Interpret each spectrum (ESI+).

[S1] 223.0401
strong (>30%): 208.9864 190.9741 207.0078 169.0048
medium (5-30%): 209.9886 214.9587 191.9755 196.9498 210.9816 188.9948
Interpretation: Reads as inorganic or metal-containing ion. tR 3.0 min.

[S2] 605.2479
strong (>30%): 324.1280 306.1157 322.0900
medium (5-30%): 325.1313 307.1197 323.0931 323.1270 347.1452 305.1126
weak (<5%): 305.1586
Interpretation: Ranked ion formulas (unconfirmed): C31H38N2NaO9+ (score 0.38, explains 100%). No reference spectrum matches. tR 3.1 min.

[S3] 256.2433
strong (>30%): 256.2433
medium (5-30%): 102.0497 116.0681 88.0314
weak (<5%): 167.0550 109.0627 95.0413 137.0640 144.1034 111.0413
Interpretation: No confident formula. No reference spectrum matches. tR 3.8 min.

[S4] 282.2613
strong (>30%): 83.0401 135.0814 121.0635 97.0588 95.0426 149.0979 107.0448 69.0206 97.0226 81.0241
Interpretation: No confident formula. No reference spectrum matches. tR 3.9 min.

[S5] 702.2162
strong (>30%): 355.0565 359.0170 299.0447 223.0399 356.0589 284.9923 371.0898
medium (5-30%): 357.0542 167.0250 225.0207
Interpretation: Ranked ion formulas (unconfirmed): C35H40BrF3N3O4+ (score 0.83, explains 100%). The first would be C35H39BrF3N3O4 as [M+H]+. Assuming C35H40BrF3N3O4+: assigned ions: 371.0898 C21H14F3O3+, 359.0170 C20H12BrN2+, 167.0250 C7H4FN2O2+. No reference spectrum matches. tR 4.6 min.

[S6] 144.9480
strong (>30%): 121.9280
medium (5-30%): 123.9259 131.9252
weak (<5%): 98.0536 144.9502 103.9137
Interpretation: Reads as inorganic or metal-containing ion. tR 4.7 min.

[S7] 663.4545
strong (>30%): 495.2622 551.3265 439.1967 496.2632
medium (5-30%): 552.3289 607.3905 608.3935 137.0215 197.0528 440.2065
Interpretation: Composition C42H64O4P+; not identified further. This scan alone may not settle the call. tR 5.1 min.

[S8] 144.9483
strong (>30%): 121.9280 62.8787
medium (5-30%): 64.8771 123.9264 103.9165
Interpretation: Reads as inorganic or metal-containing ion. tR 5.4 min.

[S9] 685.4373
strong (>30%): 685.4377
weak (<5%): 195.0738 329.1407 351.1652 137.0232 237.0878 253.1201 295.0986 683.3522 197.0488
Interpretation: Composition C42H63NaO4P+; not identified further. This ion alone may not settle the call. tR 5.4 min.

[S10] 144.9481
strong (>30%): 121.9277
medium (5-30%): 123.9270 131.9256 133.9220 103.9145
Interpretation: Reads as inorganic or metal-containing ion. tR 5.5 min.

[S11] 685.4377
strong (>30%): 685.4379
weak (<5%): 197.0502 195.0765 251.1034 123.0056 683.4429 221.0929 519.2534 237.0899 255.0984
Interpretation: Tentative composition C42H63NaO4P+. This ion alone may not settle the call. tR 6.1 min.

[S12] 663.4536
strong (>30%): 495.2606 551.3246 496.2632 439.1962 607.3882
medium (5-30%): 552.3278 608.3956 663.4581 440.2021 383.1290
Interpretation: Composition C42H64O4P+; not identified further. This scan alone may not settle the call. Much of the strong signal is not assigned to this ion. tR 6.6 min.

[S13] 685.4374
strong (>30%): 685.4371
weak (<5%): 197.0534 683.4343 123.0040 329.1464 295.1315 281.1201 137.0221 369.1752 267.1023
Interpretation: Composition C42H63NaO4P+; not identified further. This ion alone may not settle the call. tR 7.2 min.

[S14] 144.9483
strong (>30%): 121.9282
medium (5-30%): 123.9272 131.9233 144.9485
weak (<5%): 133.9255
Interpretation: Reads as inorganic or metal-containing ion. tR 7.4 min.

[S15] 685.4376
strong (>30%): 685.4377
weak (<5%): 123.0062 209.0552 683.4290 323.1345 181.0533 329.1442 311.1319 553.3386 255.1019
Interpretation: Composition C42H63NaO4P+; not identified further. This ion alone may not settle the call. tR 7.9 min.

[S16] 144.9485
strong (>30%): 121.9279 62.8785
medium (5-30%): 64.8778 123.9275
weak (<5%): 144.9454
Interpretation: Reads as inorganic or metal-containing ion. This scan alone may not settle the call. tR 8.1 min.

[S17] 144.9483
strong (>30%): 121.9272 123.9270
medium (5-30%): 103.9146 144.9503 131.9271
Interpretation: Reads as inorganic or metal-containing ion. tR 8.1 min.

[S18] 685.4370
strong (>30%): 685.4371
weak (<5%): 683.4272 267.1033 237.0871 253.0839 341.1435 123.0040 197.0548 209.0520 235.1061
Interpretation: Composition C42H63NaO4P+; not identified further. This ion alone may not settle the call. tR 8.5 min.

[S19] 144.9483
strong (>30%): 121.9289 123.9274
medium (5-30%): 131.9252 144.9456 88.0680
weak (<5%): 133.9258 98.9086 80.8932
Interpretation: Reads as inorganic or metal-containing ion. tR 8.7 min.

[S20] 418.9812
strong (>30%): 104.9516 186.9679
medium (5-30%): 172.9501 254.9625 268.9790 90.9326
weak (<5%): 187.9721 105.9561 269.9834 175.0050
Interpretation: Reads as inorganic or metal-containing ion. tR 8.8 min.

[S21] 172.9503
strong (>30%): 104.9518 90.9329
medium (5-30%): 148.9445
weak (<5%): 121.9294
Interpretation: Reads as inorganic or metal-containing ion. tR 8.8 min.

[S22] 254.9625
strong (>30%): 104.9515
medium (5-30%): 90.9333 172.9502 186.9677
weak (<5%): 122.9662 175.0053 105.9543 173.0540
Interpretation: Reads as inorganic or metal-containing ion. tR 8.8 min.

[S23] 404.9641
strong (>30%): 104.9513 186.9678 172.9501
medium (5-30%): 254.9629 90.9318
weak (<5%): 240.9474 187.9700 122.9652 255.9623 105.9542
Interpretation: Reads as inorganic or metal-containing ion. tR 8.8 min.

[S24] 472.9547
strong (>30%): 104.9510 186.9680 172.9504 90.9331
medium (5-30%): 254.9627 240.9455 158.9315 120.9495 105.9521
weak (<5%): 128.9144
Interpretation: Reads as inorganic or metal-containing ion. tR 8.9 min.

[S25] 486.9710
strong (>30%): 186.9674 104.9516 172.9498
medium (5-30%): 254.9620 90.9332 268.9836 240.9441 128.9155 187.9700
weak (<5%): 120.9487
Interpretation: Reads as inorganic or metal-containing ion. tR 8.9 min.

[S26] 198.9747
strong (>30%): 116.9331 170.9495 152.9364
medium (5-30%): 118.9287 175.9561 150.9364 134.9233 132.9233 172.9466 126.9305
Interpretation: Reads as inorganic or metal-containing ion. tR 9.0 min.

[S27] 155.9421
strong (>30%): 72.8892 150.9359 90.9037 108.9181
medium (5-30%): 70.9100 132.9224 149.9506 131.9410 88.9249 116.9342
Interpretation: Reads as inorganic or metal-containing ion. tR 9.2 min.

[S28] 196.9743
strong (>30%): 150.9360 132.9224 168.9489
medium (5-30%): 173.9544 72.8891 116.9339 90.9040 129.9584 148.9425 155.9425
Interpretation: Reads as inorganic or metal-containing ion. tR 9.3 min.

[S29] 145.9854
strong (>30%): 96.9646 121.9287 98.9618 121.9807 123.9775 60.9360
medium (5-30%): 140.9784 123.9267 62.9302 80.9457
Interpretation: Reads as inorganic or metal-containing ion. tR 9.3 min.

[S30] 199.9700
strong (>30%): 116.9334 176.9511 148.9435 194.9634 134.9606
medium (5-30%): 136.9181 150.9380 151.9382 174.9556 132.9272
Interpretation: Reads as inorganic or metal-containing ion. tR 9.3 min.

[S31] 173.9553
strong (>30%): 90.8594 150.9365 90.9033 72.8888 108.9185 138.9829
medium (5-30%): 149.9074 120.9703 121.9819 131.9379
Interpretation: Reads as inorganic or metal-containing ion. tR 9.4 min.

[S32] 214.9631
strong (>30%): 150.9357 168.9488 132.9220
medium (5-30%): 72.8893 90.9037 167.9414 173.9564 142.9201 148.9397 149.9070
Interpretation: Reads as inorganic or metal-containing ion. tR 9.4 min.

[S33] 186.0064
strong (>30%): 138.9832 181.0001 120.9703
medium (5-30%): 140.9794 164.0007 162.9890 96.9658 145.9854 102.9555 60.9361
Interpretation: Reads as inorganic or metal-containing ion. tR 9.5 min.

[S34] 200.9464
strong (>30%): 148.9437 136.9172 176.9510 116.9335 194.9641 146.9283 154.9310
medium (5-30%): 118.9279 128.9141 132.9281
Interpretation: Reads as inorganic or metal-containing ion. tR 9.6 min.

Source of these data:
MS platform: impact HD
Run type: pooled QC
Study: Pseudo-nitzschia multistriata
